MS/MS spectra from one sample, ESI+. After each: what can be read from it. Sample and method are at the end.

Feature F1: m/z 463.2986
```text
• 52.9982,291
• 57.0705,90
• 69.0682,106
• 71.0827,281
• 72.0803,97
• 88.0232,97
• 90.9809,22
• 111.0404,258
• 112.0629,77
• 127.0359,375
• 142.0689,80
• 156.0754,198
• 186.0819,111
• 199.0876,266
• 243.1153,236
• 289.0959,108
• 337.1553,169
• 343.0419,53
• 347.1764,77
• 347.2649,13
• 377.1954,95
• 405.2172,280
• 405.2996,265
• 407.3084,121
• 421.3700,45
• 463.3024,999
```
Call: Tentative composition C25H44NaO6+. A better scan would help confirm this. Elutes at 2.6 min.

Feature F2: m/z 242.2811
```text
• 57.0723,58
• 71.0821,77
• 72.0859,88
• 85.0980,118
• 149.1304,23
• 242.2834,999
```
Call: The ion is C16H36N+. A better scan would help confirm this. Elutes at 2.6 min.

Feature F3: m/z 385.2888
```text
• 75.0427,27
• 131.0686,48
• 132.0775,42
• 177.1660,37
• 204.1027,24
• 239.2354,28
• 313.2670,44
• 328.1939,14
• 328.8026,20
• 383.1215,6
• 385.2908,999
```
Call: The ion is C20H42NaO5+. Another ion of the same compound would help confirm this. Elutes at 2.6 min.

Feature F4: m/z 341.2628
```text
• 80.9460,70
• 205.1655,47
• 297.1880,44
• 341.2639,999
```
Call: Tentative composition C18H38NaO4+. Another ion of the same compound would help confirm this. Elutes at 2.7 min.

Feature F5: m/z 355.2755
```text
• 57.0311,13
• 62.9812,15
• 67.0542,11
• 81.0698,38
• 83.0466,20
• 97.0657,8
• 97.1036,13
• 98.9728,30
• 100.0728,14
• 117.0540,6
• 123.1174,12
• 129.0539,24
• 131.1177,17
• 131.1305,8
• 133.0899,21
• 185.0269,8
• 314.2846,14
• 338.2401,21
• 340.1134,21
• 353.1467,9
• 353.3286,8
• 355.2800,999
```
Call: Likely siloxane background ion. A better scan would help confirm this. Elutes at 2.7 min.

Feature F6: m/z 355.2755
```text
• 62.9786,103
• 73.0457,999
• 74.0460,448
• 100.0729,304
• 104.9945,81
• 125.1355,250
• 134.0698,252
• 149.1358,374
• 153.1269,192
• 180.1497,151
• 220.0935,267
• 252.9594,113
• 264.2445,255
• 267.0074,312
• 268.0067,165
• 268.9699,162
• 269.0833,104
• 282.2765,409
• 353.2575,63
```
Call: Likely siloxane background ion. A better scan would help confirm this. Elutes at 2.7 min.

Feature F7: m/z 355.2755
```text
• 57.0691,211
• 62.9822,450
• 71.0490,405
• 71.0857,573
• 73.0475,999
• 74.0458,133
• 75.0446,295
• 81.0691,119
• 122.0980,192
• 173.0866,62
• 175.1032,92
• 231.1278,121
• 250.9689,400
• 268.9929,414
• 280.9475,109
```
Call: Likely siloxane background ion. A better scan would help confirm this. Elutes at 2.7 min.

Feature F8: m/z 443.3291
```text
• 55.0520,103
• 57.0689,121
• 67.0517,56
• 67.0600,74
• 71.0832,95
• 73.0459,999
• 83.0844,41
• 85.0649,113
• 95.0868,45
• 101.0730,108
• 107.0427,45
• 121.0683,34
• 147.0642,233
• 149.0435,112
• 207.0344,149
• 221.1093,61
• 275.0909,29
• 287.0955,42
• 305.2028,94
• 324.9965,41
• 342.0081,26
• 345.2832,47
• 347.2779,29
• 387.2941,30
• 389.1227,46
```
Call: Likely siloxane background ion. A better scan would help confirm this. Elutes at 2.7 min.

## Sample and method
Species: Antarctic bacteria
MS platform: Agilent QTOF
Preparation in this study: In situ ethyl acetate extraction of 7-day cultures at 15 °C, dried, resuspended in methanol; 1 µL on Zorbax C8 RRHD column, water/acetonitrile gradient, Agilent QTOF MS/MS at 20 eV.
Run details: medium: YEME; treatment: untreated control
Title: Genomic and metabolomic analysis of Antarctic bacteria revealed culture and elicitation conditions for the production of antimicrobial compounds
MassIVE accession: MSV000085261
